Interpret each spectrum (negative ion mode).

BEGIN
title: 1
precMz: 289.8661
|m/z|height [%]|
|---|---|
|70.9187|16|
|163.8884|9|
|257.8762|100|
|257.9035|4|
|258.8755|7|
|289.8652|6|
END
Reads as inorganic or metal-containing ion. Confidence 0.80. RT 1716 s. CE 21.5.

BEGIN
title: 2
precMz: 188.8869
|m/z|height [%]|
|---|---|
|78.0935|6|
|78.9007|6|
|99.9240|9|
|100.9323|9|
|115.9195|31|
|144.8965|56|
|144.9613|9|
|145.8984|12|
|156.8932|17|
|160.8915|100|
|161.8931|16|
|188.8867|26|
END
Reads as inorganic or metal-containing ion. Confidence 0.80. RT 1717 s. CE 21.5.

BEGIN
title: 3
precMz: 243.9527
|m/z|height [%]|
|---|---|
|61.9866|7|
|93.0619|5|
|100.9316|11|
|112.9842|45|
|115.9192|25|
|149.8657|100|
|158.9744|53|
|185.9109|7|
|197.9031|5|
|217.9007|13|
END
Reads as inorganic or metal-containing ion. Confidence 0.80. The spectrum may be mixed. RT 1717 s. CE 21.5.

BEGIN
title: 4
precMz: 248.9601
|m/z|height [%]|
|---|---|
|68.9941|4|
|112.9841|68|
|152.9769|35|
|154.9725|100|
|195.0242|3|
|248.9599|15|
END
Reads as inorganic or metal-containing ion. Confidence 0.80. RT 1717 s. CE 21.5.

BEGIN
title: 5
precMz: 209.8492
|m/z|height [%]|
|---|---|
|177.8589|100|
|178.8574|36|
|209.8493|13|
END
Reads as inorganic or metal-containing ion. Confidence 0.80. RT 1717 s. CE 21.5.

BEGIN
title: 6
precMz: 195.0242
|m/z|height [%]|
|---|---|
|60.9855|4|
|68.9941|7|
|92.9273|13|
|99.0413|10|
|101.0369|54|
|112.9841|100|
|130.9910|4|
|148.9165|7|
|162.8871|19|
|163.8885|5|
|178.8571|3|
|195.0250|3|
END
Reads as inorganic or metal-containing ion. Confidence 0.80. The spectrum may be mixed. RT 1717 s. CE 21.5.

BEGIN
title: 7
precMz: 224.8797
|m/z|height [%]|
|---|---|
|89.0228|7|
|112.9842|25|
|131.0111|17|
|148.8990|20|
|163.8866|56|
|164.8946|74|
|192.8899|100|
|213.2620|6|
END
Reads as inorganic or metal-containing ion. Confidence 0.80. RT 1717 s. CE 21.5.

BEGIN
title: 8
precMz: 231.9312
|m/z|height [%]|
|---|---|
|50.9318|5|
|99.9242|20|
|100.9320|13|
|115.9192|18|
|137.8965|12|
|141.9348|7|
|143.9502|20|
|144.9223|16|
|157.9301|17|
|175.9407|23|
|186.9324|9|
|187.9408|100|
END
Reads as inorganic or metal-containing ion. Confidence 0.80. RT 1717 s. CE 21.5.

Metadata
Organism or sample type: Solanum lycopersicum
MS platform: Thermo Q Exactive Plus Orbitrap
Study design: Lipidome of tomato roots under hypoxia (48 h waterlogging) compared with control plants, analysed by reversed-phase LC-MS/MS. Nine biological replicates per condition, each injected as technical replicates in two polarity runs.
Treatment: control (no waterlogging)
Method: C30 reversed phase, negative mode
Strain: Moneymaker
Material: roots
Extract: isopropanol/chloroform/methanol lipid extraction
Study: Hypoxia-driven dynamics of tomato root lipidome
